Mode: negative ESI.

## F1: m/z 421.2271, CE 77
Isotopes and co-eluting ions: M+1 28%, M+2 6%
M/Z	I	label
79.9574	3.3
80.9653	100.0	HO3S-
375.2494	3.5
421.2273	6.2	precursor
Call: Tentatively Docusate, CCCCC(CC)COC(=O)CC(C(=O)OCC(CC)CCCC)S(=O)(=O)O (C20H38O7S, [M-H]-). Likely class: Fatty Acyls. Estimated probability 0.52. Observed at 0.7 min.
Ranked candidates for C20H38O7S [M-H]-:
Docusate, CCCCC(CC)COC(=O)CC(C(=O)OCC(CC)CCCC)S(=O)(=O)O (0.52)
1,4-dioctoxy-1,4-dioxobutane-2-sulfonic acid, CCCCCCCCOC(=O)CC(C(=O)OCCCCCCCC)S(=O)(=O)O (0.10)
CC(COC(=O)CC(C(=O)OCC(C)CC(C)(C)C)S(=O)(=O)O)CC(C)(C)C (0.06)
CCCC(C)C(CC)OC(=O)CC(C(=O)OC(CC)C(C)CCC)S(=O)(=O)O (0.05)
none of these (0.27)

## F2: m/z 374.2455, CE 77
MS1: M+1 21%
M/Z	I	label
232.1094	1.6	C12H14N3O2-
289.1797	1.2	C16H23N3O2-•
290.1878	1.5	C16H24N3O2- (loss of C5H8O)
316.1674	0.6	C17H22N3O3- (loss of C4H10)
358.2149	0.5	C20H28N3O3- (loss of CH4)
374.2457	100.0	precursor
Call: Tentatively CC(C)(C)C(=O)Nc1cc(NC(=O)C(C)(C)C)cc(NC(=O)C(C)(C)C)c1 (C21H33N3O3, [M-H]-). Likely class: Benzene and substituted derivatives. Estimated probability 0.65. Observed at 0.7 min.
Ranked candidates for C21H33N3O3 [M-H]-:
CC(C)(C)C(=O)Nc1cc(NC(=O)C(C)(C)C)cc(NC(=O)C(C)(C)C)c1 (0.65)
CC(C)(C)C(=O)Nc1ccc(NC(=O)C(C)(C)C)c(NC(=O)C(C)(C)C)c1 (0.03)
none of these (0.32)

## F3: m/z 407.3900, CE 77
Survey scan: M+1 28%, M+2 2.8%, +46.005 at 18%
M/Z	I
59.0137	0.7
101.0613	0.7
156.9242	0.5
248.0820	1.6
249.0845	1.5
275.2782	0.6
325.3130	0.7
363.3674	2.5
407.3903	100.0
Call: Ion formula C27H51O2-; adduct and structure open. A better scan would help confirm this. Observed at 0.7 min.

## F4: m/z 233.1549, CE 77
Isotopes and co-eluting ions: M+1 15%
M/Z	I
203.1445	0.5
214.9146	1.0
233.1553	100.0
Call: Likely formula C15H22O2 ([M-H]-, ion C15H21O2-). Observed at 0.7 min.

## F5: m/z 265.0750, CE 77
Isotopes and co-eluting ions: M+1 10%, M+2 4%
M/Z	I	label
59.0139	100.0	C2H3O2-
73.9800	5.3
79.9575	20.9
96.9603	73.3	HO4S-
131.8641	6.0
168.9057	6.9
Call: Best ion formula, uncertain: C10H17O6S-. Estimated probability 0.72. Observed at 0.7 min.

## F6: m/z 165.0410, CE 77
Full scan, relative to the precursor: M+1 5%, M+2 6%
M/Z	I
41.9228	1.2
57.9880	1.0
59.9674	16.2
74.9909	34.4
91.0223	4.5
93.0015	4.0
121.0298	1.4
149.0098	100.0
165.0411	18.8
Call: Tentative formulas, best first: C6H13OS2- (score 0.43, explains 84%). Observed at 0.7 min.

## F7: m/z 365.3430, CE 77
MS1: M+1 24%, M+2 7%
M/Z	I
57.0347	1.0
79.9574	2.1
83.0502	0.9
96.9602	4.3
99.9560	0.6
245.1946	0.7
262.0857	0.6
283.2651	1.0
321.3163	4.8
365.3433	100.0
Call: Likely formula C24H46O2 ([M-H]-, ion C24H45O2-). Observed at 0.7 min.

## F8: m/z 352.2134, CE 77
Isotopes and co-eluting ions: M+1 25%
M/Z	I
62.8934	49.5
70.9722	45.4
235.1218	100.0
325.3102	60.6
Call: Best ion formula, uncertain: C19H30NO5-. A better scan would help confirm this. Observed at 0.7 min.

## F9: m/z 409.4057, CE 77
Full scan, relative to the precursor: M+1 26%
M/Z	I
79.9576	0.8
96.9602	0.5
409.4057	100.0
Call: Best ion formula, uncertain: C27H53O2-. Observed at 0.7 min.

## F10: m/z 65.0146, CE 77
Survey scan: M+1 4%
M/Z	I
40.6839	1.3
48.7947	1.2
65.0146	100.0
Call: Ion formula C3HN2-; adduct and structure open. This ion alone may not settle the call. Observed at 0.7 min.

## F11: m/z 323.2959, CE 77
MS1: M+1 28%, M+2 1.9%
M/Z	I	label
83.0505	0.7	C5H7O-
98.9562	0.9
279.2699	3.8	C19H35O- (loss of C2H4O)
323.2962	100.0	precursor
Call: A weak lead: FA 21:1, C21H40O2, [M-H]-. Estimated probability 0.50. Observed at 0.7 min.

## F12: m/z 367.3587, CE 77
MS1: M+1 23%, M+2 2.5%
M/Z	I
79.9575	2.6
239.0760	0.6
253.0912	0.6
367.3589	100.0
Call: Best ion formula, uncertain: C24H47O2-. Observed at 0.7 min.

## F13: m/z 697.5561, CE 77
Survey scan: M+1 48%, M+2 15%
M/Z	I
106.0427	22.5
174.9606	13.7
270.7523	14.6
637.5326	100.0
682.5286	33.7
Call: Best ion formula, uncertain: C48H73O3-. This ion alone may not settle the call. Observed at 0.7 min.

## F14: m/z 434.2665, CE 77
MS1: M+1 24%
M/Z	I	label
59.0139	8.2	C2H3O2-
374.2457	100.0	C21H32N3O3- (loss of C2H4O2)
Call: Likely formula C21H33N3O3 ([M+CH3COO]-, ion C23H36N3O5-). Likely class: Benzene and substituted derivatives. Estimated probability 0.78. Observed at 0.7 min.
Ranked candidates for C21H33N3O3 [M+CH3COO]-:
CC(C)(C)C(=O)Nc1cc(NC(=O)C(C)(C)C)cc(NC(=O)C(C)(C)C)c1 (0.49)
N-[3,5-bis(3-methylbutanoylamino)phenyl]-3-methylbutanamide, CC(C)CC(=O)Nc1cc(NC(=O)CC(C)C)cc(NC(=O)CC(C)C)c1 (0.04)
none of these (0.47)

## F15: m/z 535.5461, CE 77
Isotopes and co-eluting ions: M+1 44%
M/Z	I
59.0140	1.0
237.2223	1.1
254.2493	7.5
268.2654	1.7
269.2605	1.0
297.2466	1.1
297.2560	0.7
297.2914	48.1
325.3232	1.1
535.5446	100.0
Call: Best ion formula, uncertain: C36H71O2-. Observed at 0.7 min.

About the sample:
Organism or sample type: Escherichia coli
Mass spectrometer: Thermo Orbitrap Exploris 240
Time: 0 h
Material: bacterial cell pellet
Strain: clinical isolate
Dose: 4x MIC
Title: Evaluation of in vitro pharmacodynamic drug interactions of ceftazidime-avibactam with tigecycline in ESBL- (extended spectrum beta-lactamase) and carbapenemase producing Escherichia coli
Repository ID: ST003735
